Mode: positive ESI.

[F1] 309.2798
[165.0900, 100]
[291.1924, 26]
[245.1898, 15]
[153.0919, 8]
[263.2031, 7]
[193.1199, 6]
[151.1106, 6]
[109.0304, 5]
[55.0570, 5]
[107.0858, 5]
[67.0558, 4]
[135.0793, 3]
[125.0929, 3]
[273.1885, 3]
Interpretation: Best ion formula, uncertain: C20H37O2+. The call may need more than this one scan. RT 1777 s.

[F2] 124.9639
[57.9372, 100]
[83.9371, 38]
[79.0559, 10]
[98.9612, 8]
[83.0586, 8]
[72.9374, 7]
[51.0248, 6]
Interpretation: Reads as inorganic or metal-containing ion. Confidence 0.80. RT 1777 s.

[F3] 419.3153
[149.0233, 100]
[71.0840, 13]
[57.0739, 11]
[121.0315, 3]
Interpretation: C26H43O4+; most likely C26H42O4 as [M+H]+. No structure assigned. Class: Benzene and substituted derivatives. Confidence 0.73. RT 1780 s.
Structure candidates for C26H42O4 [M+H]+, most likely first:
- Diisononyl phthalate, CC(C)CCCCCCOC(=O)c1ccccc1C(=O)OCCCCCCC(C)C (0.26)
- Octyl decyl phthalate, CCCCCCCCCCOC(=O)c1ccccc1C(=O)OCCCCCCCC (0.11)
- Dinonyl phthalate, CCCCCCCCCOC(=O)c1ccccc1C(=O)OCCCCCCCCC (0.07)
- 1-O-heptyl 2-O-undecyl benzene-1,2-dicarboxylate, CCCCCCCCCCCOC(=O)c1ccccc1C(=O)OCCCCCCC (0.04)
- 2-O-(7-methyloctyl) 1-O-nonyl benzene-1,2-dicarboxylate, CCCCCCCCCOC(=O)c1ccccc1C(=O)OCCCCCCC(C)C (0.04)
- something else (0.48)
Fragment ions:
- 149.0233 C8H5O3+

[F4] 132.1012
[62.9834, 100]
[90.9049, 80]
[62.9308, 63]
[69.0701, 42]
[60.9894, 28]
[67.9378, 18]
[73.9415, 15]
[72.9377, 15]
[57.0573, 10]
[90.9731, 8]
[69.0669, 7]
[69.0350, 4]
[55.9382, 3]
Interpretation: C6H14NO2+; most likely C6H13NO2 as [M+H]+. No structure assigned. Much of the strong signal is not assigned to this ion. RT 1781 s.

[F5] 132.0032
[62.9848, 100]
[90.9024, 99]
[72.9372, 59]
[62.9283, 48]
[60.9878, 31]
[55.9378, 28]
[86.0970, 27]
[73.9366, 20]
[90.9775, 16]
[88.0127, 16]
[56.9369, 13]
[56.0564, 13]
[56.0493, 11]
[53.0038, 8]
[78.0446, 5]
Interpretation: Reads as inorganic or metal-containing ion. Confidence 0.80. RT 1782 s.

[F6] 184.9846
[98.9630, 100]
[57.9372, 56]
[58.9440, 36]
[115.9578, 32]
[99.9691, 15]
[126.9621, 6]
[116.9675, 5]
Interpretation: Reads as inorganic or metal-containing ion. Confidence 0.80. RT 1786 s.

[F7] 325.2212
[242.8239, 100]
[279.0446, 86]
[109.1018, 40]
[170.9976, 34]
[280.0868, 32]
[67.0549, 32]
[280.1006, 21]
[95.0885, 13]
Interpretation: Fragments with one fitting formula: 109.1018 C8H13+, 67.0549 C5H7+. RT 1795 s.

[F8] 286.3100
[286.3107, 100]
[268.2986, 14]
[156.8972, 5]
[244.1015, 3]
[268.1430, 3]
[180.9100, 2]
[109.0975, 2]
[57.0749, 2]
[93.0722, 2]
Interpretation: Probably SPB 18:0;O, C18H39NO, as [M+H]+. RT 1830 s.

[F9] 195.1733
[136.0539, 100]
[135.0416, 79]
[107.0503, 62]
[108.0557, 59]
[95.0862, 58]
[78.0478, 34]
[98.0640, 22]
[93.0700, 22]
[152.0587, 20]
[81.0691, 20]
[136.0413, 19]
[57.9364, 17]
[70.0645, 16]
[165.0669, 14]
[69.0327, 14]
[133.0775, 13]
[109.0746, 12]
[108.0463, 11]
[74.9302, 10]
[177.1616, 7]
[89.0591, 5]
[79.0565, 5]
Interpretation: Fragments with one fitting formula: 95.0862 C7H11+, 93.0700 C7H9+. RT 1835 s.

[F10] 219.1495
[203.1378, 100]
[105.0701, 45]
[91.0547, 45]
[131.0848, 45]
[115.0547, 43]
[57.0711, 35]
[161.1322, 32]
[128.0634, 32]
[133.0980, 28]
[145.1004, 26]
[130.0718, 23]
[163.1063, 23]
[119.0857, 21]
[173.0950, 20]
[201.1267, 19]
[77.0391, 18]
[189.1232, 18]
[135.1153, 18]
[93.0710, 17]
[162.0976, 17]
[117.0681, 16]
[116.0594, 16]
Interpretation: Fragments with one fitting formula: 161.1322 C12H17+, 119.0857 C9H11+, 115.0547 C9H7+, 105.0701 C8H9+, 93.0710 C7H9+, 91.0547 C7H7+, 77.0391 C6H5+, 57.0711 C4H9+. RT 1840 s.

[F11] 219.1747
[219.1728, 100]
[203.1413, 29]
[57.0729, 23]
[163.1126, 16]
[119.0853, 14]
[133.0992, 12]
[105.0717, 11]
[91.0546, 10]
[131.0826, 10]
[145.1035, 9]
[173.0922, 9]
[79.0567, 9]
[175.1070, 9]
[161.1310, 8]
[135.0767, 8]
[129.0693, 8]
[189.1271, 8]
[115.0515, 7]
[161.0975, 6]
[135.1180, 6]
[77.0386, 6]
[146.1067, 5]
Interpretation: Neutral losses: C4H8 to 163.1126. Fragments with one fitting formula: 163.1126 C11H15O+, 135.1180 C10H15+, 119.0853 C9H11+, 91.0546 C7H7+, 77.0386 C6H5+. RT 1841 s.

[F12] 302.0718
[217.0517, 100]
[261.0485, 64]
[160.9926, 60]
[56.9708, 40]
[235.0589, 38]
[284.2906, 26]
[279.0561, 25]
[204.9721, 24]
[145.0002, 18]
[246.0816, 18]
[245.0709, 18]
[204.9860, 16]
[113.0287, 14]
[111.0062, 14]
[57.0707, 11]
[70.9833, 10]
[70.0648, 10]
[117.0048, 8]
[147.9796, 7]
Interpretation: Fragments with one fitting formula: 70.0648 C4H8N+, 57.0707 C4H9+. RT 1854 s.

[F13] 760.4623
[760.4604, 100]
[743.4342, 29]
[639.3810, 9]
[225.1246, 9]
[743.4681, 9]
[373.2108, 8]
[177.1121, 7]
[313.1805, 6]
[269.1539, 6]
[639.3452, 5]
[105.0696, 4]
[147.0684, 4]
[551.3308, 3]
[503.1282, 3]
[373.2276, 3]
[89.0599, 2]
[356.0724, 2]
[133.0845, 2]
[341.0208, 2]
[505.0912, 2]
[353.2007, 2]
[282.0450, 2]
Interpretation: Neutral losses: NH3 to 743.4342. Fragments with one fitting formula: 105.0696 C8H9+, 89.0599 C4H9O2+. RT 1856 s.

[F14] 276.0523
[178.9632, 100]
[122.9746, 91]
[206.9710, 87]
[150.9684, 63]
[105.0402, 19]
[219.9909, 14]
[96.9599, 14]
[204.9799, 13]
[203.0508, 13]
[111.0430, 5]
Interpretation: Reads as inorganic or metal-containing ion. Confidence 0.80. RT 1863 s.

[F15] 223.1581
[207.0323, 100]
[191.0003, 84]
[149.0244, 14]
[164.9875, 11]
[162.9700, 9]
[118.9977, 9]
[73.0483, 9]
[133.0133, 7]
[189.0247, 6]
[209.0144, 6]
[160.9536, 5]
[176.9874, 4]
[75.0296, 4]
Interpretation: Reads as siloxane background ion. Confidence 0.95. RT 1864 s.

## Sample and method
Source given for the study: vinegar
Instrument: Agilent 5977B,  TripleTOF5600
Material: commercial vinegar
Title: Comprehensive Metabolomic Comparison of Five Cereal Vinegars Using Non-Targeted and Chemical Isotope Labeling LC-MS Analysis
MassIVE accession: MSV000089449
